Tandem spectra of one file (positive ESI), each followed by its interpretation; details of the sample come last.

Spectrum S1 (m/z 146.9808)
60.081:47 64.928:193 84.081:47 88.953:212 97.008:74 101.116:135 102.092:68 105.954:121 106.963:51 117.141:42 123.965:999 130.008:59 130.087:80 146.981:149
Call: Reads as inorganic or metal-containing ion. Estimated probability 0.80. RT 3.2 min.

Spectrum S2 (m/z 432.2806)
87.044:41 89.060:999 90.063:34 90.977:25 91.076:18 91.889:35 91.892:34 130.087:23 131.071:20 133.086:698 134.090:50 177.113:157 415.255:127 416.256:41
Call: Losses from the precursor: NH3 to 415.255. Likely Nonaethylene glycol, OCCOCCOCCOCCOCCOCCOCCOCCOCCO (C18H38O10, [M+NH4]+). Likely class: Organooxygen compounds. Estimated probability 0.87. RT 3.2 min.
Candidates for C18H38O10 [M+NH4]+, with the chance of each: Nonaethylene glycol, OCCOCCOCCOCCOCCOCCOCCOCCOCCO (0.87); other (0.13)

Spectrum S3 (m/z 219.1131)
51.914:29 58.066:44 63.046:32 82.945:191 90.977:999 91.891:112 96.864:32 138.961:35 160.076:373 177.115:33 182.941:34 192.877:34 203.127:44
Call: Fragment formulas: 160.076 C10H10NO+, 58.066 C3H8N+. The ion is C12H15N2O2+. Some main peaks are unassigned, so the spectrum may be mixed. RT 3.3 min.

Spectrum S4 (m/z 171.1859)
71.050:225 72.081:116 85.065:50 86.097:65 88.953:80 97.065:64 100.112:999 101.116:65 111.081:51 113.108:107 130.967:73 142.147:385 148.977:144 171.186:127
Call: Peaks explained: 113.108 C6H13N2+, 100.112 C6H14N+, 72.081 C4H10N+. Likely formula C10H22N2 ([M+H]+, ion C10H23N2+). Estimated probability 0.85. RT 3.3 min.

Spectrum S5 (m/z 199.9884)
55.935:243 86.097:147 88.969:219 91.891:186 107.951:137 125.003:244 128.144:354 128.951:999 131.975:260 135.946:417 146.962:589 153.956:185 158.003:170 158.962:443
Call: Reads as inorganic or metal-containing ion. Estimated probability 0.80. RT 3.4 min.

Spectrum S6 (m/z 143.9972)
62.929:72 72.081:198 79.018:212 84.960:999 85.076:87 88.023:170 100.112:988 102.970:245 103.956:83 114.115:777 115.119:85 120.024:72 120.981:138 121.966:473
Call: By mass alone: 79.018 C5H3O+. No confident formula. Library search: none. RT 3.4 min.

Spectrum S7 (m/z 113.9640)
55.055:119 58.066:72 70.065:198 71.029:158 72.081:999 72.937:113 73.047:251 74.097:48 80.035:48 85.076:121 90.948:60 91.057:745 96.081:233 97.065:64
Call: No confident formula. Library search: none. RT 3.4 min.

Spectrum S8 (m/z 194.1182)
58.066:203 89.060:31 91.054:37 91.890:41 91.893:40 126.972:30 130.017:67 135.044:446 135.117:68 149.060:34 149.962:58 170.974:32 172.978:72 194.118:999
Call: Losses from the precursor: C3H9N to 135.044. Ion formula probably C11H16NO2+. Estimated probability 0.62. RT 3.5 min.
Candidates, with the chance of each: (3-carboxyphenyl)methyl-trimethylazanium, C[N+](C)(C)Cc1cccc(C(=O)O)c1 as [M]+ (0.34); (4-carboxyphenyl)methyl-trimethylazanium, C[N+](C)(C)Cc1ccc(C(=O)O)cc1 as [M]+ (0.12); 1,3-Benzodioxolylbutanamine, CCC(N)Cc1ccc2c(c1)OCO2 as [M+H]+ (0.05); other (0.49)

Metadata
Sample origin: Rattus norvegicus
Mass spectrometer: Q Exactive
Sex: male
Time: baseline
Dataset: Nicotine Feeding Response Metabolomics
